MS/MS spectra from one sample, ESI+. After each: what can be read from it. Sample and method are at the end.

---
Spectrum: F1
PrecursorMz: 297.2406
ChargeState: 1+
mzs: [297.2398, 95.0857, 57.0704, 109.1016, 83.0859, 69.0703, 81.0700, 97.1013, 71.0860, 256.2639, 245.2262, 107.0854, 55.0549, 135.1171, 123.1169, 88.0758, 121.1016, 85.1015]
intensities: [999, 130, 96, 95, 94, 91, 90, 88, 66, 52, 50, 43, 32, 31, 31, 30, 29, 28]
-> No annotation. RT 5.4 min.

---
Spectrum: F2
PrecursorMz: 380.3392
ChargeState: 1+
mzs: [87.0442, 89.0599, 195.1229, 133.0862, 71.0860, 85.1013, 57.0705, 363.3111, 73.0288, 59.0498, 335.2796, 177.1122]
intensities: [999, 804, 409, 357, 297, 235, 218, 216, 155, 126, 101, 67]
assignment: ["C4H7O2+", null, "C8H19O5+", null, "C5H11+", "C6H13+", "C4H9+", "C20H43O5+ (loss of NH3)", "C3H5O2+", "C3H7O+", "C18H39O5+ (loss of C2H7N)", null]
-> [M+NH4]+ of C20H42O5; a weak lead is 3,6,9,12-Tetraoxatetracosan-1-ol, CCCCCCCCCCCCOCCOCCOCCOCCO or something close to it. Likely class: Organooxygen compounds. This scan alone may not settle the call. (p = 0.66). RT 5.5 min.
Possible structures for C20H42O5 [M+NH4]+ (probability): 3,6,9,12-Tetraoxatetracosan-1-ol, CCCCCCCCCCCCOCCOCCOCCOCCO (0.66) | 2-[2-[2-[2-(5-methylundecoxy)ethoxy]ethoxy]ethoxy]ethanol, CCCCCCC(C)CCCCOCCOCCOCCOCCO (0.04) | other (0.30)

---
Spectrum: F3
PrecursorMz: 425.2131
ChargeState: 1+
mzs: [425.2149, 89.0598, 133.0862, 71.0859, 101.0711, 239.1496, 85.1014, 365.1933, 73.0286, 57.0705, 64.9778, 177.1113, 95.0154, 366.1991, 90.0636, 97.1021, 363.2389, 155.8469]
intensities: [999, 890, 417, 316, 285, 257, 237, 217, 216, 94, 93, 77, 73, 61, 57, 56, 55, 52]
assignment: ["precursor", "C4H9O2+", "C6H13O3+", "C5H11+", null, "C10H23O6+", "C6H13+", "C18H30NaO6+ (loss of C2H4O2)", "C3H5O2+", "C4H9+", null, "C8H17O4+", null, null, null, "C7H13+", null, null]
-> Tentative composition C20H34NaO8+. (p = 0.50). RT 5.5 min.

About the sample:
MS platform: Q Exactive
Run type: blank
Method: C18 RP UHPLC, positive LC-MS/MS, Q Exactive
Study: Kulomo-related molecule 94NPD1
Keywords: kulomo, metabolite
